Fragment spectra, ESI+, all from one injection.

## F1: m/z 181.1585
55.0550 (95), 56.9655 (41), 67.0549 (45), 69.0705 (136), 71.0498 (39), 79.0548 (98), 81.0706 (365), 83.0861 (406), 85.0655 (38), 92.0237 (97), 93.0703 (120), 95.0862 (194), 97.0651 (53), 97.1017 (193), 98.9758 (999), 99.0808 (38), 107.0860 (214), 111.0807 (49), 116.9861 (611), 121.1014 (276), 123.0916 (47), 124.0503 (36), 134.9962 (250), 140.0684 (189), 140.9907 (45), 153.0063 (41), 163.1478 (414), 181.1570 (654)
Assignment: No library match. Formula: undetermined. Losses from the precursor: H2O to 163.1478. Fragments with one fitting formula: 121.1014 C9H13+, 107.0860 C8H11+, 97.1017 C7H13+, 97.0651 C6H9O+, 95.0862 C7H11+, 93.0703 C7H9+, 83.0861 C6H11+, 81.0706 C6H9+, 79.0548 C6H7+, 69.0705 C5H9+, 55.0550 C4H7+. Retention time: 5.8 min.

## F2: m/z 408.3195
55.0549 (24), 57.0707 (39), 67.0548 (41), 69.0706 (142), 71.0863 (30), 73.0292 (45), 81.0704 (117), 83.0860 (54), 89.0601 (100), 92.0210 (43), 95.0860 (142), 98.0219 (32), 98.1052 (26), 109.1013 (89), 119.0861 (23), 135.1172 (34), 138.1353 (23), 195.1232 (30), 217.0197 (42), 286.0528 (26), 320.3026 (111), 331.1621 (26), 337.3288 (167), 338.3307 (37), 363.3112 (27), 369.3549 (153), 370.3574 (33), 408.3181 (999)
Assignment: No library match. Formula: undetermined. Fragments with one fitting formula: 135.1172 C10H15+, 119.0861 C9H11+, 109.1013 C8H13+, 95.0860 C7H11+, 89.0601 C4H9O2+, 83.0860 C6H11+, 81.0704 C6H9+, 73.0292 C3H5O2+, 71.0863 C5H11+, 69.0706 C5H9+, 67.0548 C5H7+, 55.0549 C4H7+. Retention time: 6.3 min.

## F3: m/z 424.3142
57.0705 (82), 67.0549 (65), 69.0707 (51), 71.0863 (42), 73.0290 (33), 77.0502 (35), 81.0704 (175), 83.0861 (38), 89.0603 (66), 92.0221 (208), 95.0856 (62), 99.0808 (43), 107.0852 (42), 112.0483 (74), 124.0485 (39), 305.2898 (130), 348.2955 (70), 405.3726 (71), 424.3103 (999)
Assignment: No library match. Formula: undetermined. Fragments with one fitting formula: 99.0808 C6H11O+, 95.0856 C7H11+, 89.0603 C4H9O2+, 83.0861 C6H11+, 81.0704 C6H9+, 73.0290 C3H5O2+, 71.0863 C5H11+, 67.0549 C5H7+, 57.0705 C4H9+. Retention time: 6.2 min.

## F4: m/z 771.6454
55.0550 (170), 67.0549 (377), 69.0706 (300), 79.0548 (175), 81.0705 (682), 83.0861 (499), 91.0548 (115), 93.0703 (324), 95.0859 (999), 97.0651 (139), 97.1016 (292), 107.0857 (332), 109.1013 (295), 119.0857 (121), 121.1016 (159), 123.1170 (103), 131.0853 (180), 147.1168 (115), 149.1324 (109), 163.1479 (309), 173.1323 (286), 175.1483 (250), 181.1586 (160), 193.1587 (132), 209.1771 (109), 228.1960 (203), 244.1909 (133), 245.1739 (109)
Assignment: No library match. Formula: undetermined. Fragments with one fitting formula: 149.1324 C11H17+, 147.1168 C11H15+, 123.1170 C9H15+, 121.1016 C9H13+, 119.0857 C9H11+, 109.1013 C8H13+, 107.0857 C8H11+, 97.1016 C7H13+, 97.0651 C6H9O+, 95.0859 C7H11+, 93.0703 C7H9+, 91.0548 C7H7+, 83.0861 C6H11+, 81.0705 C6H9+, 79.0548 C6H7+, 69.0706 C5H9+, 67.0549 C5H7+. Retention time: 5.7 min.

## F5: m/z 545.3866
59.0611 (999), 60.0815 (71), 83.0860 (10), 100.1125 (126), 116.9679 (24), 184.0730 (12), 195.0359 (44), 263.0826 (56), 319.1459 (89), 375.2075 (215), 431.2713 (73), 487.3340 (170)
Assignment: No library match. Formula: undetermined. Fragments with one fitting formula: 100.1125 C6H14N+, 60.0815 C3H10N+. Retention time: 8.3 min.

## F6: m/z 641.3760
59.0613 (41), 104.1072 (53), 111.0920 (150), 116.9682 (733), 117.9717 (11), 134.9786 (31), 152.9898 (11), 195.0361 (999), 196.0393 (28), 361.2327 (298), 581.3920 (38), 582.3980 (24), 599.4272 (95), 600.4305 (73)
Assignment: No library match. Formula: undetermined. Fragments with one fitting formula: 111.0920 C6H11N2+, 104.1072 C5H14NO+. Retention time: 10.1 min.

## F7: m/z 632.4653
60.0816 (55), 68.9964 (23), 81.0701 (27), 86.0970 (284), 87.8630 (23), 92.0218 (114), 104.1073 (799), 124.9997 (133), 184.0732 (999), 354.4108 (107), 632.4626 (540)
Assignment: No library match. Formula: undetermined. Fragments with one fitting formula: 104.1073 C5H14NO+, 86.0970 C5H12N+. Retention time: 8.6 min.

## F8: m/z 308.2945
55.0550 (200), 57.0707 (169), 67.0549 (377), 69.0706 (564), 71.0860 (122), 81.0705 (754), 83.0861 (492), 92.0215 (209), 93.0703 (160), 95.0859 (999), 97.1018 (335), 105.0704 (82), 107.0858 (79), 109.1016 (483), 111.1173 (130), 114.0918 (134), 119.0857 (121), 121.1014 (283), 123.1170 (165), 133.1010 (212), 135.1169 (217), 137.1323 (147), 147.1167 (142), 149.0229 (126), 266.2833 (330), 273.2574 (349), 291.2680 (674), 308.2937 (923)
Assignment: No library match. Formula: undetermined. Losses from the precursor: NH3 to 291.2680, H2O + NH3 to 273.2574. Fragments with one fitting formula: 135.1169 C10H15+, 123.1170 C9H15+, 121.1014 C9H13+, 114.0918 C6H12NO+, 111.1173 C8H15+, 109.1016 C8H13+, 107.0858 C8H11+, 105.0704 C8H9+, 97.1018 C7H13+, 95.0859 C7H11+, 93.0703 C7H9+, 83.0861 C6H11+, 81.0705 C6H9+, 71.0860 C5H11+, 69.0706 C5H9+, 67.0549 C5H7+. Retention time: 5.2 min.

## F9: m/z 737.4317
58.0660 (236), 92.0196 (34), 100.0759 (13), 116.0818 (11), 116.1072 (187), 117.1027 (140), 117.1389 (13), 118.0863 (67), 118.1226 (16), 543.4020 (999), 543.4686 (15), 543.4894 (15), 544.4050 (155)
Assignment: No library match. Formula: undetermined. Fragments with one fitting formula: 118.0863 C5H12NO2+, 117.1027 C5H13N2O+, 116.1072 C6H14NO+. Retention time: 7.0 min.

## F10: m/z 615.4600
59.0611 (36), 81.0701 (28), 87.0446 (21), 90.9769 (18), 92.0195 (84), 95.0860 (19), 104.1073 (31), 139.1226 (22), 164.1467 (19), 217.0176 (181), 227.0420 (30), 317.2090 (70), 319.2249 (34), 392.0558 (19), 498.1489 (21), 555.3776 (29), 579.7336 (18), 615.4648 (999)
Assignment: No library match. Formula: undetermined. Fragments with one fitting formula: 104.1073 C5H14NO+, 95.0860 C7H11+, 87.0446 C4H7O2+, 81.0701 C6H9+, 59.0611 C2H7N2+. Retention time: 10.1 min.

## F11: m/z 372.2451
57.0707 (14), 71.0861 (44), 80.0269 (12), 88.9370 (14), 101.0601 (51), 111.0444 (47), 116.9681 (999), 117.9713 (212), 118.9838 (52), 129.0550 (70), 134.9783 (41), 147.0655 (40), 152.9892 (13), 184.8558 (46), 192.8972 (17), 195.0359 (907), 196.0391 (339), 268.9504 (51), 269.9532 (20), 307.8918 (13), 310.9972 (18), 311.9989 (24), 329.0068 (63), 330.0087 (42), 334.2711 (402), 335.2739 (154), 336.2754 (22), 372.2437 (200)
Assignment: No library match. Formula: undetermined. Fragments with one fitting formula: 129.0550 C6H9O3+, 101.0601 C5H9O2+. Retention time: 4.3 min.

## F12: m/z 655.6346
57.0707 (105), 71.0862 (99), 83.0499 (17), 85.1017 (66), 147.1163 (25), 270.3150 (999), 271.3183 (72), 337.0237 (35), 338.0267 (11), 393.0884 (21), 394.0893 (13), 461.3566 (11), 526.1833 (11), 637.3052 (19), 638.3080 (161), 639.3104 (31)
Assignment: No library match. Formula: undetermined. Fragments with one fitting formula: 85.1017 C6H13+, 71.0862 C5H11+. Retention time: 5.4 min.

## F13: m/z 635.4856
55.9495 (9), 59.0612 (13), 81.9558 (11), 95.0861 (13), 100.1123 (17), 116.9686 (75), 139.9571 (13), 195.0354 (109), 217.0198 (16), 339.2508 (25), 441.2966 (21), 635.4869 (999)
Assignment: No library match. Formula: undetermined. Fragments with one fitting formula: 100.1123 C6H14N+, 95.0861 C7H11+. Retention time: 5.8 min.

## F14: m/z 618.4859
59.0609 (12), 60.0815 (77, C3H10N+), 81.0705 (16), 86.0970 (185, C5H12N+), 92.0219 (22), 104.1074 (999, C5H14NO+), 105.1110 (17), 124.9999 (104, C2H6O4P+), 175.0258 (11), 184.0732 (190, C5H15NO4P+), 208.1445 (13), 209.1285 (24), 218.1299 (16), 292.2021 (83), 293.2057 (18), 572.4796 (159), 573.4825 (161), 618.4830 (403, precursor)
Assignment: Ion formula C34H69NO6P+; adduct and structure open. (p = 0.91). Retention time: 9.8 min.

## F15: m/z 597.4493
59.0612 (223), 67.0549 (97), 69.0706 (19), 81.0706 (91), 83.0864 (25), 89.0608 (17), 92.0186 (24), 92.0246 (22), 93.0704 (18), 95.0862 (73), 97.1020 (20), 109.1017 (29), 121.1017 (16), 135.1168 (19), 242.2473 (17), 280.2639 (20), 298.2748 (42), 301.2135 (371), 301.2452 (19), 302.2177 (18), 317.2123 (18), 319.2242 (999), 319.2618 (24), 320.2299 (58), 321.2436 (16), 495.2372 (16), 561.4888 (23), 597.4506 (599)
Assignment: Tentative composition C36H62NaO5+. Another ion of the same compound would help confirm this. Retention time: 10.1 min.

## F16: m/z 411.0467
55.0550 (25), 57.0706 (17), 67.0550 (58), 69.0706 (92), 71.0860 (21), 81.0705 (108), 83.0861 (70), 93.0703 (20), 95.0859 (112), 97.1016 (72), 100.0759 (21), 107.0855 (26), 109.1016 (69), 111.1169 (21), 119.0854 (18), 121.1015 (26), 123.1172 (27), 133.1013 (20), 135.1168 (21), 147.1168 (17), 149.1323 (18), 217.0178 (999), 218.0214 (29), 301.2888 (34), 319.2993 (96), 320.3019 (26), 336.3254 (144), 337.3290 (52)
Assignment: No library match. Formula candidates: C11H17N4O9P2+, score 0.43. Fragments with one fitting formula: 109.1016 C8H13+, 97.1016 C7H13+, 95.0859 C7H11+, 83.0861 C6H11+, 81.0705 C6H9+, 69.0706 C5H9+, 67.0550 C5H7+. Retention time: 7.5 min.

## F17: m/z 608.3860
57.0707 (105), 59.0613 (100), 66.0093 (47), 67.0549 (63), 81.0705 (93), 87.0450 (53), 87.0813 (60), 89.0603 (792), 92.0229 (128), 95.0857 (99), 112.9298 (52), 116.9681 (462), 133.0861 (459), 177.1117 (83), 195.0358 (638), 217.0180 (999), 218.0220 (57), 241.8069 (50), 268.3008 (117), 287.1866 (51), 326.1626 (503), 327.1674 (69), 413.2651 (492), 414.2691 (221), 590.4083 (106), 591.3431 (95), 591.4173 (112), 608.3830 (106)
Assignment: Ion formula C26H58NO14+; adduct and structure open. Retention time: 7.5 min.

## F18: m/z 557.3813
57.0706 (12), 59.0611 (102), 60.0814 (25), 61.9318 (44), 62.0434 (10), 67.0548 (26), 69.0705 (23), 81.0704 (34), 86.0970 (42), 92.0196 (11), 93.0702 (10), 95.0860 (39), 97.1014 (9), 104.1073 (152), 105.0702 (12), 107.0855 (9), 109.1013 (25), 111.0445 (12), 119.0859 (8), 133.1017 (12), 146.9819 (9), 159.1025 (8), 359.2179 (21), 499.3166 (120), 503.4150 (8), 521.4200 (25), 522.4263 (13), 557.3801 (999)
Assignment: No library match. Formula: undetermined. Fragments with one fitting formula: 159.1025 C8H15O3+, 133.1017 C10H13+, 119.0859 C9H11+, 111.0445 C6H7O2+, 109.1013 C8H13+, 107.0855 C8H11+, 105.0702 C8H9+, 104.1073 C5H14NO+, 97.1014 C7H13+, 95.0860 C7H11+, 93.0702 C7H9+, 86.0970 C5H12N+, 81.0704 C6H9+, 69.0705 C5H9+, 67.0548 C5H7+, 60.0814 C3H10N+, 59.0611 C2H7N2+, 57.0706 C4H9+. Retention time: 5.8 min.

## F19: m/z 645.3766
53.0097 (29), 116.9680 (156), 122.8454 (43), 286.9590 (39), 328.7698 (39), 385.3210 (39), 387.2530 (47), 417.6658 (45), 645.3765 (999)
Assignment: Ion formula C35H58KO8+; adduct and structure open. Another ion of the same compound would help confirm this. Retention time: 9.6 min.

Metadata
Species: Homo sapiens
Acquired on: Q-Exactive MS
Study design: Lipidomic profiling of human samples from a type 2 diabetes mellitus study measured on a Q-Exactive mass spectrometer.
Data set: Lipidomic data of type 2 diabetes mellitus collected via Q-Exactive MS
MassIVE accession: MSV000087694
